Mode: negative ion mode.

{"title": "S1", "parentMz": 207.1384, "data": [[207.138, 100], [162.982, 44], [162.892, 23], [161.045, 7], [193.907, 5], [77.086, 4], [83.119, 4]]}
Reads as inorganic or metal-containing ion. Estimated probability 0.80. The spectrum may be mixed. Eluted at 16.3 min. CE 21.5.

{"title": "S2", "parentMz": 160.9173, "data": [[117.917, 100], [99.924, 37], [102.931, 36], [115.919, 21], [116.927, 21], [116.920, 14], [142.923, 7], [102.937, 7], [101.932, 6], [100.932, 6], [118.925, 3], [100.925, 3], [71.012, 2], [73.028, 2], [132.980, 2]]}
Reads as inorganic or metal-containing ion. Estimated probability 0.80. The spectrum may be mixed. Eluted at 16.1 min. CE 21.5.

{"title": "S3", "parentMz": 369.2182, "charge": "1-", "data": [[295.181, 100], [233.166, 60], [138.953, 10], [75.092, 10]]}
Tentative composition C22H29N2O3-. Estimated probability 0.55. Eluted at 16.2 min. CE 21.5.
Assigned peaks: 295.181 C19H23N2O- (C3H6O2 lost); 233.166 C14H21N2O-; 75.092 C3H11N2-

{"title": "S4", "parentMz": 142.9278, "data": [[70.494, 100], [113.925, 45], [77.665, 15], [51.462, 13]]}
Reads as inorganic or metal-containing ion. A better scan would help confirm this. Estimated probability 0.78. The spectrum may be mixed. Eluted at 16.4 min. CE 21.5.

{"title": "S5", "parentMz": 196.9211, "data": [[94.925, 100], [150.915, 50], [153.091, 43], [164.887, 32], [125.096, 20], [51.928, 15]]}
Reads as inorganic or metal-containing ion. Estimated probability 0.80. Eluted at 16.3 min. CE 21.5.

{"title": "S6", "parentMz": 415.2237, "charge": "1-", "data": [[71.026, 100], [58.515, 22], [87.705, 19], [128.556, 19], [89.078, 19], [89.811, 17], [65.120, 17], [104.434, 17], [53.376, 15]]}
Tentative composition C23H31N2O5-. This ion alone may not settle the call. Some main peaks are unassigned, so the spectrum may be mixed. Eluted at 16.1 min. CE 21.5.

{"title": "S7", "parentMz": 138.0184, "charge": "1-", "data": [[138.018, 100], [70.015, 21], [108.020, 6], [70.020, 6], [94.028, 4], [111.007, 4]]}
Reads as inorganic or metal-containing ion. A better scan would help confirm this. Estimated probability 0.78. Eluted at 16.1 min. CE 21.5.

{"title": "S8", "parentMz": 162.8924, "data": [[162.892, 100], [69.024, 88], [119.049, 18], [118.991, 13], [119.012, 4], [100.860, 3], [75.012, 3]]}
Reads as inorganic or metal-containing ion. A better scan would help confirm this. Estimated probability 0.78. The spectrum may be mixed. Eluted at 16.4 min. CE 21.5.

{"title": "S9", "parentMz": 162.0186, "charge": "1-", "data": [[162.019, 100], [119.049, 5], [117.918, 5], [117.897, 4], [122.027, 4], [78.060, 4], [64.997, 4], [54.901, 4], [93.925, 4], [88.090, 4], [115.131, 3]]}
Reads as inorganic or metal-containing ion. A better scan would help confirm this. Estimated probability 0.78. Eluted at 16.2 min. CE 21.5.

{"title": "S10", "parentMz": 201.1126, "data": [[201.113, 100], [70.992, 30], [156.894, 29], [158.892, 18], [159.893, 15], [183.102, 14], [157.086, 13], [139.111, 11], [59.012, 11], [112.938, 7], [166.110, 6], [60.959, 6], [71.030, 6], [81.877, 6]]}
Tentative composition C10H17O4-. Eluted at 16.4 min. CE 21.5.

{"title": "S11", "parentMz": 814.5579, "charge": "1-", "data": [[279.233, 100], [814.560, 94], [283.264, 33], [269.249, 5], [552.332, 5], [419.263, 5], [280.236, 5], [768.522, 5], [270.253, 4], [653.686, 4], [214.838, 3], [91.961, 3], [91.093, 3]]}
Tentative composition C42H82NNaO10P-. This ion alone may not settle the call. Estimated probability 0.86. Eluted at 16.3 min. CE 21.5.
Assigned peaks: 814.560 precursor; 283.264 C18H35O2-; 279.233 C18H31O2-; 269.249 C17H33O2-

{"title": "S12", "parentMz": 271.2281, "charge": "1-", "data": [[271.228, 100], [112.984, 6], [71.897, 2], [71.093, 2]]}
Tentative composition C16H31O3-. Eluted at 16.1 min. CE 21.5.

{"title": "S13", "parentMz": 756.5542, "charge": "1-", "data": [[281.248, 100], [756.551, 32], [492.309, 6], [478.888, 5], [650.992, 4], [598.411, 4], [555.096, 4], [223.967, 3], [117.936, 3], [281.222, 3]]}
[M-H]- of C42H80NO8P; a weak lead is PE-NMe(18:1(11Z)/18:1(11Z)), CCCCCCC=CCCCCCCCCCC(=O)OCC(COP(=O)(O)OCCNC)OC(=O)CCCCCCCCCC=CCCCCCC or something close to it. Estimated probability 0.51. Eluted at 16.3 min. CE 21.5.
Ranked candidates for C42H80NO8P [M-H]-: CCCCCCCCC=CCCCCCCCC(=O)OCC(COP(=O)(O)OCCNC)OC(=O)CCCCCCCC=CCCCCCCCC: 20%; PE-NMe(18:1(9Z)/18:1(11Z)), CCCCCCC=CCCCCCCCCCC(=O)OC(COC(=O)CCCCCCCC=CCCCCCCCC)COP(=O)(O)OCCNC: 6%; CCCCCCC=CCCCCCCCCCC(=O)OC(COC=CCCCCCCCCC(C)C)COP(=O)(O)OCCNC(=O)CCCCC: 6%; PE-NMe(18:1(11Z)/18:1(11Z)), CCCCCCC=CCCCCCCCCCC(=O)OCC(COP(=O)(O)OCCNC)OC(=O)CCCCCCCCCC=CCCCCCC: 5%; CCCCCCCCC=CCCCCCCCC(=O)OCC(O)COP(=O)(O)OCCNC(=O)CCCCCCCC=CCCCCCCCCC: 5%; something else: 58%
Assigned peaks: 756.551 precursor; 492.309 C24H47NO7P-; 281.248 C18H33O2-

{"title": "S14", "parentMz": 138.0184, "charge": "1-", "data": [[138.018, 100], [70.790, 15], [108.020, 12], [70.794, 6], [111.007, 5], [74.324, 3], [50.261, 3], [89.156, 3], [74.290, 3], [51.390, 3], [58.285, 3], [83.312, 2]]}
Reads as inorganic or metal-containing ion. A better scan would help confirm this. Estimated probability 0.78. Eluted at 16.3 min. CE 21.5.

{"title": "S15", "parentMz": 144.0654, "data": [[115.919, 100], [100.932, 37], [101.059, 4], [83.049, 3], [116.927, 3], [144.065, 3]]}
Reads as inorganic or metal-containing ion. Estimated probability 0.80. Eluted at 16.1 min. CE 21.5.

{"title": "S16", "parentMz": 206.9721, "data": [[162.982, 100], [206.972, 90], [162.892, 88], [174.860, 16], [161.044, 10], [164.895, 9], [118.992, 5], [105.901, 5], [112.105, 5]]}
Reads as inorganic or metal-containing ion. Estimated probability 0.80. The spectrum may be mixed. Eluted at 16.1 min. CE 21.5.

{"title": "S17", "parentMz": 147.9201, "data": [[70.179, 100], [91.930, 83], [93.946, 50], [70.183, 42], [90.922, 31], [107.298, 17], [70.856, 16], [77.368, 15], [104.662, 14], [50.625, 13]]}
Reads as inorganic or metal-containing ion. A better scan would help confirm this. Estimated probability 0.78. Eluted at 16.3 min. CE 21.5.

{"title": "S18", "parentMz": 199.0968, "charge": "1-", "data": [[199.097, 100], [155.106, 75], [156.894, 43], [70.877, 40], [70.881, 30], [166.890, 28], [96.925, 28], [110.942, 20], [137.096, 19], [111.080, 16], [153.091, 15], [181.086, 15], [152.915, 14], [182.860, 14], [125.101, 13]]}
Losses from the precursor: CO2 to 155.106. The spectrum may be mixed. Eluted at 16.2 min. CE 21.5.

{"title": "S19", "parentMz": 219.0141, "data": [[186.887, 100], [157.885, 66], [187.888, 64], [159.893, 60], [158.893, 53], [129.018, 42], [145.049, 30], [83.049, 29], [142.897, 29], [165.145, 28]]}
Reads as inorganic or metal-containing ion. Estimated probability 0.80. The spectrum may be mixed. Eluted at 16.2 min. CE 21.5.

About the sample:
Organism or sample type: Solanum lycopersicum
Mass spectrometer: Thermo Q Exactive Plus Orbitrap
Extract: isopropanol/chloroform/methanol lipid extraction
Material: roots
Treatment: hypoxia (48 h waterlogging)
Strain: Moneymaker
Method: C30 reversed phase, negative mode
Sample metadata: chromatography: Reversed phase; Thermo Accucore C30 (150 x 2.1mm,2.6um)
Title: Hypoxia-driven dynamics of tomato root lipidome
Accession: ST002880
